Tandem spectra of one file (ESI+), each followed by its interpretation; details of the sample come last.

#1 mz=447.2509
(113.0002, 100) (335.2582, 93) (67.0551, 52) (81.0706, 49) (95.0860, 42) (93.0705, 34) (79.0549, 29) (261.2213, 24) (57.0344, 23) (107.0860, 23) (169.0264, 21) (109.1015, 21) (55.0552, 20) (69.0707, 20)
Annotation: Ion formula probably C22H40O7P+. Estimated probability 0.54. CE 27.5.
Possible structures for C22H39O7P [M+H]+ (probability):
  17% CCC=CCC=CCC=CCCCCCCCC(=O)OCC(O)COP(=O)(O)OC (in silico)
  83% not listed
Fragment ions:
  55.0552 C4H7+
  57.0344 C3H5O+
  67.0551 C5H7+
  69.0707 C5H9+
  79.0549 C6H7+
  81.0706 C6H9+
  93.0705 C7H9+
  95.0860 C7H11+
  107.0860 C8H11+
  109.1015 C8H13+
  113.0002 CH6O4P+
  169.0264 C4H10O5P+
  261.2213 C18H29O+ loss of C4H11O6P
  335.2582 C21H35O3+ loss of CH5O4P

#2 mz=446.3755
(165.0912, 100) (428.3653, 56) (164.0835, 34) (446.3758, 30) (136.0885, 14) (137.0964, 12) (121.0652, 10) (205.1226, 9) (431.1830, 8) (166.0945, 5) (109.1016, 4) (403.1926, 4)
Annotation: Mass differences fit H2O to 428.3653. Tentative formulas, best first: C27H48N3O2+ (score 0.51, explains 70%); C26H53ClNO2+ (score 0.09, explains 70%). Top candidate: [M+H]+ of C27H47N3O2. If C27H48N3O2+: fragments: 428.3653 C27H46N3O+, 205.1226 C13H17O2+, 165.0912 C10H13O2+, 137.0964 C9H13O+, 121.0652 C8H9O+, 109.1016 C8H13+. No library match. CE 27.5.

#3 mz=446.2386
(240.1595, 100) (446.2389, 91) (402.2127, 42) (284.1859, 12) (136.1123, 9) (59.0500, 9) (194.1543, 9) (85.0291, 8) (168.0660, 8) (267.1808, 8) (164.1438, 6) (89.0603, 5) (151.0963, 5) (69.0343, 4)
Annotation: Ion formula probably C21H36NO9+. Estimated probability 0.59. CE 27.5.
Fragment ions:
  59.0500 C3H7O+
  69.0343 C4H5O+
  85.0291 C4H5O2+
  89.0603 C4H9O2+
  136.1123 C9H14N+
  151.0963 C6H15O4+
  164.1438 C11H18N+
  168.0660 C8H10NO3+
  194.1543 C12H20NO+
  240.1595 C13H22NO3+
  267.1808 C12H27O6+ loss of C9H9NO3
  284.1859 C15H26NO4+ loss of C6H10O5
  402.2127 C19H32NO8+ loss of C2H4O
  446.2389 C21H36NO9+ precursor

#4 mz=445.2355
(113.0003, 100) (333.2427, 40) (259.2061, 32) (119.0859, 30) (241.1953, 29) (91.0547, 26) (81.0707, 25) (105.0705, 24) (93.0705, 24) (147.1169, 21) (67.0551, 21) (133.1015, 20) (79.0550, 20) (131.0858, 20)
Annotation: C22H38O7P+; most likely C22H37O7P as [M+H]+. No structure assigned. Estimated probability 0.83. CE 27.5.
Possible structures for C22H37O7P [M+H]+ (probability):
  8% CCC=CCC=CCC=CCC=CCCCCC(=O)OCC(O)COP(=O)(O)OC (in silico)
  3% CCC=CCC=CCC=CCC=CCCCCC(=O)OC(CO)COP(=O)(O)OC (in silico)
  89% not listed
Fragment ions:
  67.0551 C5H7+
  79.0550 C6H7+
  81.0707 C6H9+
  91.0547 C7H7+
  93.0705 C7H9+
  105.0705 C8H9+
  113.0003 CH6O4P+
  119.0859 C9H11+
  131.0858 C10H11+
  133.1015 C10H13+
  147.1169 C11H15+
  241.1953 C18H25+
  259.2061 C18H27O+ loss of C4H11O6P
  333.2427 C21H33O3+ loss of CH5O4P

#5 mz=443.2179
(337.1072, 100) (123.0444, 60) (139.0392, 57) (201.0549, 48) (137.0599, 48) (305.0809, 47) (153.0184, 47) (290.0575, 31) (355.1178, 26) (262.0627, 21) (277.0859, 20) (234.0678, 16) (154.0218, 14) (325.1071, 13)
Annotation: Ion formula probably C24H31N2O6+. Estimated probability 0.88. CE 27.5.
Fragment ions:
  123.0444 C7H7O2+
  137.0599 C8H9O2+
  139.0392 C7H7O3+
  153.0184 C7H5O4+
  201.0549 C12H9O3+
  234.0678 C16H10O2+•
  325.1071 C19H17O5+ loss of C5H14N2O
  355.1178 C20H19O6+ loss of C4H12N2

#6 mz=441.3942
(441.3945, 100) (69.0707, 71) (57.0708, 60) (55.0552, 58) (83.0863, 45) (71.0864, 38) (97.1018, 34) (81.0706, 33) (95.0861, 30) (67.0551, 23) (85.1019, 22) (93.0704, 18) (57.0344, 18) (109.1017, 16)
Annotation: Tentatively the lipid MG 24:1 (C27H52O4, [M+H]+). Estimated probability 0.59. CE 27.5.
Fragment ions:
  55.0552 C4H7+
  57.0344 C3H5O+
  57.0708 C4H9+
  67.0551 C5H7+
  69.0707 C5H9+
  71.0864 C5H11+
  81.0706 C6H9+
  83.0863 C6H11+
  85.1019 C6H13+
  93.0704 C7H9+
  95.0861 C7H11+
  97.1018 C7H13+
  109.1017 C8H13+
  441.3945 C27H53O4+ precursor

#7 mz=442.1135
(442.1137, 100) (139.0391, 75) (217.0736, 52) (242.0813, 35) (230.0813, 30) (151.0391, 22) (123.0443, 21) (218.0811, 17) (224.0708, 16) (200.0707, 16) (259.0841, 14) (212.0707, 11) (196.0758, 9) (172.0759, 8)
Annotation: Probably not a sample metabolite as such: calcium adduct ion, CaC16H24N3O9+. Estimated probability 0.57. CE 27.5.

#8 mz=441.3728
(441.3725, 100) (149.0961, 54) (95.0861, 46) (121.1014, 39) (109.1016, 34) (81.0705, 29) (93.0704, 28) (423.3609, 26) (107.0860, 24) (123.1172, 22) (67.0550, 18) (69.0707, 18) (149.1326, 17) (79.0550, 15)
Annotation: C30H49O2+; most likely C30H48O2 as [M+H]+. No structure assigned. Likely class: Prenol lipids. Estimated probability 0.79. CE 27.5.
Possible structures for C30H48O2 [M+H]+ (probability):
  8% allobetulone, CC1(C)CCC23CCC4(C)C(CCC5C6(C)CCC(=O)C(C)(C)C6CCC54C)C2C1OC3
  6% Canophyllal, CC1C(=O)CCC2C1(C)CCC1C2(C)CCC2(C)C3CC(C)(C)CCC3(C=O)CCC12C
  86% not listed
Fragment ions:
  67.0550 C5H7+
  69.0707 C5H9+
  79.0550 C6H7+
  81.0705 C6H9+
  93.0704 C7H9+
  95.0861 C7H11+
  107.0860 C8H11+
  109.1016 C8H13+
  121.1014 C9H13+
  123.1172 C9H15+
  149.0961 C10H13O+
  149.1326 C11H17+
  441.3725 C30H49O2+ precursor

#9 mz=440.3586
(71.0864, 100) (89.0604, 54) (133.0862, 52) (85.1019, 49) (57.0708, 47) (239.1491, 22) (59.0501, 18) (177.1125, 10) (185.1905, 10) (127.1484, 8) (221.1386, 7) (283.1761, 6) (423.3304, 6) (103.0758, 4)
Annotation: Tentatively CCCCCCCCCCOCCOCCOCCOCCOCCOCCO or a related isomer (C22H46O7, [M+NH4]+). Likely class: Organooxygen compounds. Estimated probability 0.61. CE 27.5.
Possible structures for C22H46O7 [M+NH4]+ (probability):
  61% CCCCCCCCCCOCCOCCOCCOCCOCCOCCO
  6% CC(C)CCCCCCCOCCOCCOCCOCCOCCOCCO
  33% not listed
Fragment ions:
  57.0708 C4H9+
  59.0501 C3H7O+
  71.0864 C5H11+
  85.1019 C6H13+
  89.0604 C4H9O2+
  103.0758 C5H11O2+
  127.1484 C9H19+
  133.0862 C6H13O3+
  177.1125 C8H17O4+
  185.1905 C12H25O+
  221.1386 C10H21O5+
  239.1491 C10H23O6+
  283.1761 C12H27O7+ loss of C10H23N

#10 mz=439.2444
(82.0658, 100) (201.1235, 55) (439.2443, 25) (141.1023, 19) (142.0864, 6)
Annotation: Fragments with one fitting formula: 142.0864 C7H12NO2+, 141.1023 C7H13N2O+. Formula: undetermined. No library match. CE 27.5.

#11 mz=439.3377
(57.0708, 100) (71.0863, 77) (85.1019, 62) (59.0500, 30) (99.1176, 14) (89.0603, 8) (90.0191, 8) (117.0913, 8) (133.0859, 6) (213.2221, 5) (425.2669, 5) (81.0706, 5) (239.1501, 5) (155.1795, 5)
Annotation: Fragments with one fitting formula: 133.0859 C6H13O3+, 117.0913 C6H13O2+, 89.0603 C4H9O2+. Formula: undetermined. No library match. CE 27.5.

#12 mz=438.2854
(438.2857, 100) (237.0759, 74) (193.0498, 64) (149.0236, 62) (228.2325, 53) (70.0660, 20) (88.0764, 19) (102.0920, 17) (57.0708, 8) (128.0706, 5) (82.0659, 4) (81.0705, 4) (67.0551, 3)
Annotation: Ion formula probably C24H40NO6+. Estimated probability 0.60. CE 27.5.
Fragment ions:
  57.0708 C4H9+
  67.0551 C5H7+
  70.0660 C4H8N+
  81.0705 C6H9+
  82.0659 C5H8N+
  88.0764 C4H10NO+
  102.0920 C5H12NO+
  128.0706 C6H10NO2+
  149.0236 C8H5O3+
  193.0498 C10H9O4+
  228.2325 C14H30NO+
  237.0759 C12H13O5+
  438.2857 C24H40NO6+ precursor

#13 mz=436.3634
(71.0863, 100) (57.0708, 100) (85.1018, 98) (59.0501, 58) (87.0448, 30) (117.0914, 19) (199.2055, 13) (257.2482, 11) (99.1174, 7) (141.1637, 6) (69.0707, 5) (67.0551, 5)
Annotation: C23H50NO6+; most likely C23H46O6 as [M+NH4]+. No structure assigned. Estimated probability 0.88. CE 27.5.
Fragment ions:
  57.0708 C4H9+
  59.0501 C3H7O+
  67.0551 C5H7+
  69.0707 C5H9+
  71.0863 C5H11+
  85.1018 C6H13+
  87.0448 C4H7O2+
  99.1174 C7H15+
  117.0914 C6H13O2+
  141.1637 C10H21+
  199.2055 C13H27O+
  257.2482 C16H33O2+ loss of C7H17NO4

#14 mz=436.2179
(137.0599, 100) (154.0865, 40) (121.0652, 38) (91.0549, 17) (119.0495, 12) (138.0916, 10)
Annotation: Ion formula probably C19H34NO10+. Estimated probability 0.61. CE 27.5.
Fragment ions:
  91.0549 C7H7+
  119.0495 C8H7O+
  121.0652 C8H9O+
  137.0599 C8H9O2+
  154.0865 C8H12NO2+

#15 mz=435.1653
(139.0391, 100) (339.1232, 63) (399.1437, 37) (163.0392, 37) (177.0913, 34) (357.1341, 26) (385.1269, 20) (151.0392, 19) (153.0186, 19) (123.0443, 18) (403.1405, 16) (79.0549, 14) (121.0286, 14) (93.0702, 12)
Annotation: C22H27O9+; most likely C22H26O9 as [M+H]+. No structure assigned. Estimated probability 0.78. CE 27.5.
Fragment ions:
  79.0549 C6H7+
  93.0702 C7H9+
  121.0286 C7H5O2+
  123.0443 C7H7O2+
  139.0391 C7H7O3+
  151.0392 C8H7O3+
  153.0186 C7H5O4+
  163.0392 C9H7O3+
  177.0913 C11H13O2+
  339.1232 C20H19O5+ loss of C2H8O4
  357.1341 C20H21O6+ loss of C2H6O3
  399.1437 C22H23O7+ loss of 2 H2O
  403.1405 C21H23O8+ loss of CH4O

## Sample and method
Organism listed for the study: Calliandra haematocephala
Instrument: Q Exactive
Study: Reference metabolome of Calliandra haematocephala, several tissues, redundant spectra removed
